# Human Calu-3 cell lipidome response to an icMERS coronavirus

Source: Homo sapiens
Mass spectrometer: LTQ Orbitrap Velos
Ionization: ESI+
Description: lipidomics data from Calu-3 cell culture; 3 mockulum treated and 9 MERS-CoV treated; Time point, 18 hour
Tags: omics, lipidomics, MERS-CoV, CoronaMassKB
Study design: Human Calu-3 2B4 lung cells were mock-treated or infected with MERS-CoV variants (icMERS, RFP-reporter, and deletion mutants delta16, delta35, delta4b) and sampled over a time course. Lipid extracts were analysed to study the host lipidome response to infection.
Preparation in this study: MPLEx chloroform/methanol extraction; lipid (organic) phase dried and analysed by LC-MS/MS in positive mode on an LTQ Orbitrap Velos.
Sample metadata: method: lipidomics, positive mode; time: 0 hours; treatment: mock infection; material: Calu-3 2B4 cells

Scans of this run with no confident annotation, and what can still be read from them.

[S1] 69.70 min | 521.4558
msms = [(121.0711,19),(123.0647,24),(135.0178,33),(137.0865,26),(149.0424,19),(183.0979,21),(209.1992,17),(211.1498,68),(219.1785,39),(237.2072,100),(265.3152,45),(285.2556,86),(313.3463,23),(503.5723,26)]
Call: Ion formula C33H61O4+; adduct and structure open. This scan alone may not settle the call.

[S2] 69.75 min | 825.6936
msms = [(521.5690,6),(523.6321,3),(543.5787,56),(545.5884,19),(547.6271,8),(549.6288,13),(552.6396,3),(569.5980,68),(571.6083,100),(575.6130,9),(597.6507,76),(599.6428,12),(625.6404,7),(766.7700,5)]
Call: Ion formula C51H94NaO6+; adduct and structure open. This scan alone may not settle the call.

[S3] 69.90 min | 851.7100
msms = [(545.5527,11),(547.5617,8),(549.5954,8,"C38H77O+"),(569.5452,89),(571.5765,70,"C38H76NaO+"),(573.6340,11,"C41H81+"),(575.5674,10),(577.6376,5),(595.5812,79,"C42H75O+"),(597.5969,100,"C42H77O+"),(599.5938,16),(623.6194,54),(625.7098,8),(792.7485,11)]
Call: Likely formula C53H96O6 ([M+Na]+, ion C53H96NaO6+). Likely class: Glycerolipids. This scan alone may not settle the call.

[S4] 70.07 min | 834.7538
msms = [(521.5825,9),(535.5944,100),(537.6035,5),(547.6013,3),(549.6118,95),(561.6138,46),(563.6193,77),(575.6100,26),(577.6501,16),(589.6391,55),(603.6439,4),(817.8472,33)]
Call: Best ion formula, uncertain: C52H100NO6+. This scan alone may not settle the call.

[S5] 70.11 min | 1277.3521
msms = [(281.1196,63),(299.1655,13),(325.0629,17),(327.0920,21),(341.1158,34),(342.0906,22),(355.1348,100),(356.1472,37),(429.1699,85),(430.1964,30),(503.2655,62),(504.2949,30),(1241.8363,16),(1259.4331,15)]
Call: Likely siloxane background ion. This scan alone may not settle the call.

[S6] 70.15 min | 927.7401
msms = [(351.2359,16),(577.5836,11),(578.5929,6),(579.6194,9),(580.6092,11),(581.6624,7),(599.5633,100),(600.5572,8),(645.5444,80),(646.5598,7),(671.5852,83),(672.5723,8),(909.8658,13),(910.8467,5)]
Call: Ion formula C59H100NaO6+; adduct and structure open. This scan alone may not settle the call.

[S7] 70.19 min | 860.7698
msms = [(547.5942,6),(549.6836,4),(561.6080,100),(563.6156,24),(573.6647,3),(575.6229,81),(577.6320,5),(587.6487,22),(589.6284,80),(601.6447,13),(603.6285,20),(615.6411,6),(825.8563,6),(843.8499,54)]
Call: Ion formula C54H102NO6+; adduct and structure open. This scan alone may not settle the call.

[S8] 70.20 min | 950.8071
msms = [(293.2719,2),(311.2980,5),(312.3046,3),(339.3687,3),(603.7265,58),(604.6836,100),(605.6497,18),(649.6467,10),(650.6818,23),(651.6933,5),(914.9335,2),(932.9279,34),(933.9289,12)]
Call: Best ion formula, uncertain: C61H106NO6+. What was isolated is the M+2 isotope of that ion.
